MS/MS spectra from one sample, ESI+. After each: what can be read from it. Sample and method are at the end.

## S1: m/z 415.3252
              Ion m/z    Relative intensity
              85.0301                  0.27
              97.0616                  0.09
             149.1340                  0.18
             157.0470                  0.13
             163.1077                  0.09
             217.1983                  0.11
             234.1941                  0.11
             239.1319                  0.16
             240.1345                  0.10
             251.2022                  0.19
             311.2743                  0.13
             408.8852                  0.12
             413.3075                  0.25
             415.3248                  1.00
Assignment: Small ions: 149.1340 C11H17+, 85.0301 C4H5O2+. No formula scored well. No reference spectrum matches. Retention time: 272 s.

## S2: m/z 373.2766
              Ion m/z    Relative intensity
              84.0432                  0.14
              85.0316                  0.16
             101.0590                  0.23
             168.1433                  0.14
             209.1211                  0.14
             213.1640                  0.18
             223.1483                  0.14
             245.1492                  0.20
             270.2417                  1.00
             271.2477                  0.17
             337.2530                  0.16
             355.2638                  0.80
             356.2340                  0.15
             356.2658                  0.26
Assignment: Tentative composition C24H37O3+. This scan alone may not settle the call. Much of the strong signal is not assigned to this ion. Retention time: 280 s.

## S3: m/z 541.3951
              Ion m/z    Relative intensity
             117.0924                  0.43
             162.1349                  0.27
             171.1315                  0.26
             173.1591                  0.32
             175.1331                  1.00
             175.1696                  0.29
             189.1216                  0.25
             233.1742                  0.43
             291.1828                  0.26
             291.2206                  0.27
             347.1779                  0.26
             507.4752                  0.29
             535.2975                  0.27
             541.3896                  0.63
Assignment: Tentative composition C27H57O10+. This scan alone may not settle the call. Much of the strong signal is not assigned to this ion. Retention time: 283 s.

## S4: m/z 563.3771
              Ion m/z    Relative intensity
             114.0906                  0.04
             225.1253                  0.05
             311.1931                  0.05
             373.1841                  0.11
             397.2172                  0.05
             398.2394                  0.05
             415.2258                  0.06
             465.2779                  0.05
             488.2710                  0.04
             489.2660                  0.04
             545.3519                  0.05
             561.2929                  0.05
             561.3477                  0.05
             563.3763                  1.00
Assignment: Tentative composition C27H56NaO10+. This ion alone may not settle the call. Retention time: 284 s.

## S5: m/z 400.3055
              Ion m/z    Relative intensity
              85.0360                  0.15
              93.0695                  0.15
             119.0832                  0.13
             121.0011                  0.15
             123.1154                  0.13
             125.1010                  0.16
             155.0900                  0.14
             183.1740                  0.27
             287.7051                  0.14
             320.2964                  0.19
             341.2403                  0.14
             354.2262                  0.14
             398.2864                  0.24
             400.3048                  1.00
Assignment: Tentative composition C22H42NO5+. Retention time: 293 s.

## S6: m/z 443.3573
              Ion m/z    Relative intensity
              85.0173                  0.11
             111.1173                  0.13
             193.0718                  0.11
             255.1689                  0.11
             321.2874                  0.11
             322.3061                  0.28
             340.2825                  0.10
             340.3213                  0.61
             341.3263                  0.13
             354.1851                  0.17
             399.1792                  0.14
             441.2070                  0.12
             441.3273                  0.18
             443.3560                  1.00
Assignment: Small ions: 111.1173 C8H15+. No formula scored well. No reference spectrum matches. Retention time: 298 s.

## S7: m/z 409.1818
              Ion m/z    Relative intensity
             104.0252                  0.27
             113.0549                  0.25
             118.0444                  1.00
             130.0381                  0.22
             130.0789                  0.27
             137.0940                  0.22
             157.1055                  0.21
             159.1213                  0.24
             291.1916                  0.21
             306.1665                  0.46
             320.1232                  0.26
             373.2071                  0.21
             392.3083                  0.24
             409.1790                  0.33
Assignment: Mass differences fit HCl to 373.2071. No formula scored well. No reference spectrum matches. Retention time: 303 s.

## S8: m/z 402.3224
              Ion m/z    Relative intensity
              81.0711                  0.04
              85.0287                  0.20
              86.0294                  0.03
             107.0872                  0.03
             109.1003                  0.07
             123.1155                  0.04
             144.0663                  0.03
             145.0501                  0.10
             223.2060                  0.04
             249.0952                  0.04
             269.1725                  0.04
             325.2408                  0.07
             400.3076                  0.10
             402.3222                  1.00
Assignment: Small ions: 107.0872 C8H11+, 81.0711 C6H9+. No formula scored well. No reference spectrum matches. Retention time: 304 s.

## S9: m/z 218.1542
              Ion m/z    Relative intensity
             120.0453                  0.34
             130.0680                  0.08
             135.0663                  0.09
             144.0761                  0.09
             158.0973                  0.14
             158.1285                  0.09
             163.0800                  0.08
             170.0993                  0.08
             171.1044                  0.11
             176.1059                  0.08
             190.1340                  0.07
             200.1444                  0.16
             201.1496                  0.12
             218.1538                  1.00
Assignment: Likely formula C14H19NO ([M+H]+, ion C14H20NO+). Retention time: 305 s.

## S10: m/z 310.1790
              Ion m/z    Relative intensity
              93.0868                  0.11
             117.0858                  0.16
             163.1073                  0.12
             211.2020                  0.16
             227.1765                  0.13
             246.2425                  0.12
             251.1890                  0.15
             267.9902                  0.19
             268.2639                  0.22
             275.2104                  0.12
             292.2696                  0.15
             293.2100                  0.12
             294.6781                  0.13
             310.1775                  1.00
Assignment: Tentative composition C18H25NNaO2+. This ion alone may not settle the call. Retention time: 316 s.

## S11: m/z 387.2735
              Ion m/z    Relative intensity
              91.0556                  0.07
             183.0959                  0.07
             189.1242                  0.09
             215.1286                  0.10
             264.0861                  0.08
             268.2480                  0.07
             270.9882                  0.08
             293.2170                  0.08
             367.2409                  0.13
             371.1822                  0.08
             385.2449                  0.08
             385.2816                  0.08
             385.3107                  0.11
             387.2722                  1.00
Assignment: Tentative composition C19H40NaO6+. This ion alone may not settle the call. Retention time: 318 s.

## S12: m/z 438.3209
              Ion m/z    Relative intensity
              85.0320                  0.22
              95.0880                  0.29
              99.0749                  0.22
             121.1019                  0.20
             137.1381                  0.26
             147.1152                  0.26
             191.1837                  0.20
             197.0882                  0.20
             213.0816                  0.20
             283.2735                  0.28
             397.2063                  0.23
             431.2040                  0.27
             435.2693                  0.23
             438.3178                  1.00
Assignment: Tentative composition C25H44NO5+. This scan alone may not settle the call. Much of the strong signal is not assigned to this ion. Retention time: 333 s.

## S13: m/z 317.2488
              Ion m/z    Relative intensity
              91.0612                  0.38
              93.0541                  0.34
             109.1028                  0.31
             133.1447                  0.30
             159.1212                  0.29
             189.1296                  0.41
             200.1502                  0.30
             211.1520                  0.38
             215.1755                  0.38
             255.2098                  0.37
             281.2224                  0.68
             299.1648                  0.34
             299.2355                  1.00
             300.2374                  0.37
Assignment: Small ions: 133.1447 C5H17N4+, 109.1028 C8H13+, 93.0541 C3H9O3+. No formula scored well. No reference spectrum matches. Retention time: 333 s.

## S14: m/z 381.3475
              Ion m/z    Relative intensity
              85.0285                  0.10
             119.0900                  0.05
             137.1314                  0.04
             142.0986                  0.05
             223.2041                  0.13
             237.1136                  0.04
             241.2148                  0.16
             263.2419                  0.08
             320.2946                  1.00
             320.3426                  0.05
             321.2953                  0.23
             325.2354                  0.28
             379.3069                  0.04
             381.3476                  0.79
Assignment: Tentative composition C23H45N2O2+. This scan alone may not settle the call. Retention time: 341 s.
Peaks:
  381.3476: C23H45N2O2+ precursor
  320.2946: C21H38NO+ (loss of C2H7NO)
  241.2148: C15H29O2+
  223.2041: C15H27O+
  137.1314: C10H17+
  85.0285: C4H5O2+

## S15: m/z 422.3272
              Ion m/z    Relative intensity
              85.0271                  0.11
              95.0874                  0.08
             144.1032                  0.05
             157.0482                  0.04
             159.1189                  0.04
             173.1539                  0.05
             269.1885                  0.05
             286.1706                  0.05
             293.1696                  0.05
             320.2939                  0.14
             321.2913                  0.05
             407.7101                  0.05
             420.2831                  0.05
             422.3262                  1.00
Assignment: Tentative composition C25H44NO4+. This spectrum alone may not be enough to confirm it. Retention time: 343 s.

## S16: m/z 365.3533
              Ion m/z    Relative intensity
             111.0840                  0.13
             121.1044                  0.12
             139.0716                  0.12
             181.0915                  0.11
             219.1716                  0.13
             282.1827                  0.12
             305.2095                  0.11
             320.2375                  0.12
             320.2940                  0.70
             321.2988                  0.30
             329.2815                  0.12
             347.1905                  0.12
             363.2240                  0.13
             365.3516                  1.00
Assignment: Mass differences fit C2H7N to 320.2940. No formula scored well. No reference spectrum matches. Retention time: 345 s.

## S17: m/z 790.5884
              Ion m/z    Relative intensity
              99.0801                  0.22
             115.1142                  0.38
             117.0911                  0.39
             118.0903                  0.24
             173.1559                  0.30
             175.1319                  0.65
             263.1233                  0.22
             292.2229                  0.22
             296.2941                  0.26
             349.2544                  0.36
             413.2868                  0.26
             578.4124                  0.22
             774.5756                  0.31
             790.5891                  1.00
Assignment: Tentative composition C39H84NO14+. This ion alone may not settle the call. Retention time: 351 s.
Peaks:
  790.5891: C39H84NO14+ precursor
  349.2544: C25H33O+
  296.2941: C19H38NO+
  175.1319: C9H19O3+
  117.0911: C6H13O2+
  99.0801: C6H11O+

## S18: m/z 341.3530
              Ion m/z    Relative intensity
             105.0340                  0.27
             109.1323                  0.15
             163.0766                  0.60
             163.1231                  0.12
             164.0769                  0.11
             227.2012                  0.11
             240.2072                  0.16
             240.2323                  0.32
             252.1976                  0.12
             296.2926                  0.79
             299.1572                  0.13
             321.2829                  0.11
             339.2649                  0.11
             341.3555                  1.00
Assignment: The ion is C21H45N2O+. This scan alone may not settle the call. Retention time: 362 s.

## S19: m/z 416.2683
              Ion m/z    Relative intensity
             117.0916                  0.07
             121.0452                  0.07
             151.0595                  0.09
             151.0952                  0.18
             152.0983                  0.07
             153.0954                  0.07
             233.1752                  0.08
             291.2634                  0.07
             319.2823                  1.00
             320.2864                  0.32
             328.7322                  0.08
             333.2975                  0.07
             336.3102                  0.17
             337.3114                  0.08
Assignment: [M+NH4]+ of C18H38O7S; a weak lead is 2-[2-(2-dodecoxyethoxy)ethoxy]ethyl hydrogen sulfate, CCCCCCCCCCCCOCCOCCOCCOS(=O)(=O)O or something close to it. This scan alone may not settle the call. Retention time: 363 s.
Candidates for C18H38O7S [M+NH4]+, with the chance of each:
  2-[2-(2-dodecoxyethoxy)ethoxy]ethyl hydrogen sulfate, CCCCCCCCCCCCOCCOCCOCCOS(=O)(=O)O: 0.52
  something else: 0.48
Peaks:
  319.2823: C18H39O4+ (loss of H3NO3S)
  233.1752: C12H25O4+
  151.0952: C6H15O4+
  117.0916: C6H13O2+

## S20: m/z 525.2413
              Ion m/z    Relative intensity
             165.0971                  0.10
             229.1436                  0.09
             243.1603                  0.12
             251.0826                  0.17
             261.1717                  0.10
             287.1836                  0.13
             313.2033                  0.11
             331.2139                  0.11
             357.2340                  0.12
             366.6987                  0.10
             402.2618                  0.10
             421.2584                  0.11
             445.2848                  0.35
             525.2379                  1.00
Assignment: Mass differences fit SO3 to 445.2848. No formula scored well. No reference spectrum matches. Retention time: 372 s.

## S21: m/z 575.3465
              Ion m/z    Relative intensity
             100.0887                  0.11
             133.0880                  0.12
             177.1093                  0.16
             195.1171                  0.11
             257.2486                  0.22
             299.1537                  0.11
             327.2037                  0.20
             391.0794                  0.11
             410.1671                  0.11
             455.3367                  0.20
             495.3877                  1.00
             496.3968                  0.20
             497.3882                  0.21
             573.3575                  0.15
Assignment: Tentative composition C26H55O11S+. This ion alone may not settle the call. Retention time: 379 s.
Peaks:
  495.3877: C26H55O8+ (loss of SO3)
  327.2037: C14H31O8+
  299.1537: C12H27O6S+
  257.2486: C16H33O2+
  195.1171: C15H15+

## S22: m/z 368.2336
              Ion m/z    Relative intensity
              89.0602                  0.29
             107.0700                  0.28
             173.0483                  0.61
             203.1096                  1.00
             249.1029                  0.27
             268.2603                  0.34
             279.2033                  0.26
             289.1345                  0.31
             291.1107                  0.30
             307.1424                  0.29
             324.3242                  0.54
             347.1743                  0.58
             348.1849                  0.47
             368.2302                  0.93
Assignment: Small ions: 107.0700 C4H11O3+, 89.0602 C4H9O2+. No formula scored well. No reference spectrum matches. Retention time: 392 s.

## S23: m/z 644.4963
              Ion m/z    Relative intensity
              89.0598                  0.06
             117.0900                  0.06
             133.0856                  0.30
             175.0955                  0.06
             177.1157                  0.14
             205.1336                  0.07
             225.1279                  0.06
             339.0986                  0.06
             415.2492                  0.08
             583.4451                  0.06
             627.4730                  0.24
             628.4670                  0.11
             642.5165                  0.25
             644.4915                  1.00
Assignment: Tentative composition C32H70NO11+. Retention time: 396 s.
Peaks:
  644.4915: C32H70NO11+ precursor
  628.4670: C31H66NO11+ (loss of CH4)
  627.4730: C32H67O11+ (loss of NH3)
  583.4451: C30H63O10+ (loss of C2H7NO)
  415.2492: C18H39O10+
  225.1279: C16H17O+
  175.0955: C8H15O4+
  133.0856: C6H13O3+
  117.0900: C6H13O2+
  89.0598: C4H9O2+

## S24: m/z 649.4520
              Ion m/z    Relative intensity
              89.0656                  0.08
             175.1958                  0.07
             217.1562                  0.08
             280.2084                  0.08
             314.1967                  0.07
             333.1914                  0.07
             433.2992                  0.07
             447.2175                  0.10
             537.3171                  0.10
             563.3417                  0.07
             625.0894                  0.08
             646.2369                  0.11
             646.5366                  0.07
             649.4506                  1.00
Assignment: Tentative composition C32H66NaO11+. This ion alone may not settle the call. Retention time: 398 s.

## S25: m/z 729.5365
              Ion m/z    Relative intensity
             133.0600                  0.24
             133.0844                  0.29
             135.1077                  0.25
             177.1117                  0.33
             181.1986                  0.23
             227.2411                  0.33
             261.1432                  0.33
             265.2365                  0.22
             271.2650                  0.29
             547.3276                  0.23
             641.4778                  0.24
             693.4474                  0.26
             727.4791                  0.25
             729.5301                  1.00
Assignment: Tentative composition C37H77O13+. This ion alone may not settle the call. Much of the strong signal is not assigned to this ion. Retention time: 414 s.

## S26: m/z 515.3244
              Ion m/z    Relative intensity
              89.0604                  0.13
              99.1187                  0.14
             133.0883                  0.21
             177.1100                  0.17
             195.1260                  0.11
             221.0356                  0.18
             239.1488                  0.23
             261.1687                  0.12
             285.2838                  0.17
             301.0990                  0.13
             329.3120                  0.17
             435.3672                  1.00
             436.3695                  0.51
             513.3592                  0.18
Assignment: Tentative composition C24H51O9S+. This scan alone may not settle the call. Retention time: 429 s.

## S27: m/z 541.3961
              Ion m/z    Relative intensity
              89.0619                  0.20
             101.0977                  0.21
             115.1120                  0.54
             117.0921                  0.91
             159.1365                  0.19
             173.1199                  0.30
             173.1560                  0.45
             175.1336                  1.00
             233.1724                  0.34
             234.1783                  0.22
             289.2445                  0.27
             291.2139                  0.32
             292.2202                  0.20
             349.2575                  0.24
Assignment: [M+H]+ of C27H56O10, probably PPG (9), CC(O)COC(C)COC(C)COC(C)COC(C)COC(C)COC(C)COC(C)COC(C)CO. Much of the strong signal is not assigned to this ion. Retention time: 456 s.

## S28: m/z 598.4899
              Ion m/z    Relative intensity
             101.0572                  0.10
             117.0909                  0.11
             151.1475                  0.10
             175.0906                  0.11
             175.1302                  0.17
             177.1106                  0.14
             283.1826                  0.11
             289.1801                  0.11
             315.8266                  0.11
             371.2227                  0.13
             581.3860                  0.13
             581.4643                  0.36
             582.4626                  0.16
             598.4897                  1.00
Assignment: Tentative composition C31H68NO9+. This scan alone may not settle the call. Retention time: 458 s.

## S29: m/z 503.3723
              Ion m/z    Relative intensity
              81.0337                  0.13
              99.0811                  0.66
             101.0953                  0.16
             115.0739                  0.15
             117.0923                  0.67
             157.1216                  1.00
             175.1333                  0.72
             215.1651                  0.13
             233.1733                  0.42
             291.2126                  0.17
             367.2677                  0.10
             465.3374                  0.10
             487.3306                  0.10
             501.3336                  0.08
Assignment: Formula candidates: C31H51O5+ (79% of fragment height). Under C31H51O5+: peaks explained: 233.1733 C12H25O4+, 215.1651 C12H23O3+, 175.1333 C9H19O3+, 157.1216 C9H17O2+, 117.0923 C6H13O2+, 115.0739 C6H11O2+, 101.0953 C6H13O+, 99.0811 C6H11O+, 81.0337 C5H5O+. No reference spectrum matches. Retention time: 463 s.

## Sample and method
Organism or sample type: Homo sapiens
Mass spectrometer: maXis
Clinical group: healthy
Material: skin swab, armpit
Time: Week 10
Method: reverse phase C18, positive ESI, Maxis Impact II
Data set: Lululemon clothes study
